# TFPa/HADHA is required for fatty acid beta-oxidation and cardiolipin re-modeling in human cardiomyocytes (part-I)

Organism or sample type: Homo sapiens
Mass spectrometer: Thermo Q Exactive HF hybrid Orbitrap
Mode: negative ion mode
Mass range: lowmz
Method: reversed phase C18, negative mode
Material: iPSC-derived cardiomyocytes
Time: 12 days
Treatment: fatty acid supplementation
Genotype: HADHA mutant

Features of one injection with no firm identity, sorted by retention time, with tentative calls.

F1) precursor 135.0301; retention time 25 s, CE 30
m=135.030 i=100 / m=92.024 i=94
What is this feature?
Best ion formula, uncertain: C4H7O5-. This scan alone may not settle the call.

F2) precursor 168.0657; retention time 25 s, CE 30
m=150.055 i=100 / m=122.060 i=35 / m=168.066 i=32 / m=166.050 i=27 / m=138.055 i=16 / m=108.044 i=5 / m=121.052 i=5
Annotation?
Losses from the precursor: H2O to 150.055, CH2O to 138.055, CH2O2 to 122.060. No formula scored well. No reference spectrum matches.

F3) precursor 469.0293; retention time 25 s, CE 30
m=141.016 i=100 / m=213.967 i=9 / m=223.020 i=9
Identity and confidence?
Reads as salt cluster ion (C12H18O12Na5-).

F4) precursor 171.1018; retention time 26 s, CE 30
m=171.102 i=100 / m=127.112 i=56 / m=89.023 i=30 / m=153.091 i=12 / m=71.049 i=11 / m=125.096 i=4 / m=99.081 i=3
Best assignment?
Losses from the precursor: H2O to 153.091, CO2 to 127.112. No formula scored well. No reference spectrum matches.

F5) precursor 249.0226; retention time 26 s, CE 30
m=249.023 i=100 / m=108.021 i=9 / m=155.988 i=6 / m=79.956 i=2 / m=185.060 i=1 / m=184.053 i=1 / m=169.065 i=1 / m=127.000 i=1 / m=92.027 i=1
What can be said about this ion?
Best ion formula, uncertain: C6H8F3O7-. This ion alone may not settle the call.

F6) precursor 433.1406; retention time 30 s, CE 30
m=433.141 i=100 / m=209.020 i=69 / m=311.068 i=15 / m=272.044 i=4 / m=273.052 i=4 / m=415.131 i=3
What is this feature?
Ranked ion formulas (unconfirmed): C24H21N2O6- (score 0.72, explains 83%); C16H25N4O8S- (score 0.16, explains 88%). The first would be C24H22N2O6 as [M-H]-. Assuming C24H21N2O6-: assigned ions: 311.068 C16H11N2O5-, 273.052 C13H9N2O5-, 209.020 C8H5N2O5-. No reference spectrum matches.

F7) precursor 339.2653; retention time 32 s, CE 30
m=214.181 i=100 <C12H24NO2-> / m=339.265 i=47 <precursor> / m=240.160 i=40 <C13H22NO3- loss of C6H13N> / m=196.170 i=5 <C12H22NO->
Identity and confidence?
[M-H]- of C19H36N2O3; probably CUDA (internal standard), O=C(O)CCCCCCCCCCCNC(=O)NC1CCCCC1 or a near isomer.
Candidates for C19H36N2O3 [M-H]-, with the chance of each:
CUDA (internal standard), O=C(O)CCCCCCCCCCCNC(=O)NC1CCCCC1 (75%)
something else (25%)

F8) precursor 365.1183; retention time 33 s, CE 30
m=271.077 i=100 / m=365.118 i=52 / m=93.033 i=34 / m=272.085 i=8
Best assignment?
Ranked ion formulas (unconfirmed): C20H18ClN4O- (score 0.22, explains 82%). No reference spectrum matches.

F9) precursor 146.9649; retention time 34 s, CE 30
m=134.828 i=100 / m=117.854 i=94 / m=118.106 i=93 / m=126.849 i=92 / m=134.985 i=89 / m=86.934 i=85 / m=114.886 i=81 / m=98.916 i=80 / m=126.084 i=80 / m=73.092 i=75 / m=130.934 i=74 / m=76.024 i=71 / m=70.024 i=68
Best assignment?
Likely inorganic or metal-containing ion.

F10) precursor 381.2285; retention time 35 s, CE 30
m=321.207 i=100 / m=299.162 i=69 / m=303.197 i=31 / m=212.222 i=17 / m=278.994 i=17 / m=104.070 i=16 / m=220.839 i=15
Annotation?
Best ion formula, uncertain: C21H33O6-.

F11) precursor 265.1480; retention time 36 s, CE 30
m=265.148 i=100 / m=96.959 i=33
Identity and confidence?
Best ion formula, uncertain: C12H25O4S-.

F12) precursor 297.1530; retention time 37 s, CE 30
m=297.153 i=100 <precursor> / m=183.012 i=6 <C8H7O3S-> / m=92.927 i=2 / m=220.818 i=1
Which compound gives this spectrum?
Likely formula C16H26O3S ([M-H]-, ion C16H25O3S-). Class: Benzene and substituted derivatives. This scan alone may not settle the call.
Candidates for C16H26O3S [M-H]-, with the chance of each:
4-decan-2-ylbenzenesulfonic acid, CCCCCCCCC(C)c1ccc(S(=O)(=O)O)cc1 (16%)
4-decan-3-ylbenzenesulfonic acid, CCCCCCCC(CC)c1ccc(S(=O)(=O)O)cc1 (6%)
C10-LAS, CCCCCCC(CCC)c1ccc(S(=O)(=O)O)cc1 (4%)
4-decan-5-ylbenzenesulfonic acid, CCCCCC(CCCC)c1ccc(S(=O)(=O)O)cc1 (3%)
something else (71%)

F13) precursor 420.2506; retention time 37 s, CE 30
m=374.245 i=100 <C21H32N3O3- loss of CH2O2>
What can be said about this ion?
Best ion formula, uncertain: C22H34N3O5-. This scan alone may not settle the call.

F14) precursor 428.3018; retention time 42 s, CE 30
m=225.186 i=100 <C14H25O2-> / m=366.056 i=5 / m=220.835 i=5 / m=220.813 i=5
Annotation?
Best ion formula, uncertain: C23H42NO6-. Class: Fatty Acyls.

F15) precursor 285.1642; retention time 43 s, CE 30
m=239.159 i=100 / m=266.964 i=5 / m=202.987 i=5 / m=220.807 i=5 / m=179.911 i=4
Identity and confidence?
Losses from the precursor: CH2O2 to 239.159. Ranked ion formulas (unconfirmed): C14H25N2O2S- (score 0.58, explains 54%). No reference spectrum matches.

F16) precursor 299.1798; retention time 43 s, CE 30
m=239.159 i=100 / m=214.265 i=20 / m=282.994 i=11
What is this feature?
Losses from the precursor: C2H4O2 to 239.159. Ranked ion formulas (unconfirmed): C15H27N2O2S- (score 0.29, explains 40%). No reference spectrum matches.

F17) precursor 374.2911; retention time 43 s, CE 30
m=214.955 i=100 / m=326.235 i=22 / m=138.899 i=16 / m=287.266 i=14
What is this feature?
Best ion formula, uncertain: C20H40NO5-. This scan alone may not settle the call.

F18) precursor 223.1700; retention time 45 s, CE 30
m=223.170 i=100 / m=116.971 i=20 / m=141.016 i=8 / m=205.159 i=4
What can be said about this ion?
Best ion formula, uncertain: C14H23O2-.

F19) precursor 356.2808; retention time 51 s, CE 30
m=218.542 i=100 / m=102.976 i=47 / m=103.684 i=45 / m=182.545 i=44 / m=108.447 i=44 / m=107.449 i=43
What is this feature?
Best ion formula, uncertain: C20H38NO4-. This ion alone may not settle the call. Some main peaks are unassigned, so the spectrum may be mixed.

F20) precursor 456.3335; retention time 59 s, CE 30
m=253.217 i=100 <C16H29O2-> / m=201.156 i=4
Best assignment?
Best ion formula, uncertain: C25H46NO6-. Class: Fatty Acyls.

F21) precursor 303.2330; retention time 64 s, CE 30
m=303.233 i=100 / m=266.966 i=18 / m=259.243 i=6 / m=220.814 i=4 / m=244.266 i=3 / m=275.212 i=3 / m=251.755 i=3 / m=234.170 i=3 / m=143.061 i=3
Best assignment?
Losses from the precursor: CO2 to 259.243. No formula scored well. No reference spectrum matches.

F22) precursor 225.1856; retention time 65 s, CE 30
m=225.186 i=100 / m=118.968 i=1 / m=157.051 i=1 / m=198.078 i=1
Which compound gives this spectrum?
Best ion formula, uncertain: C14H25O2-.
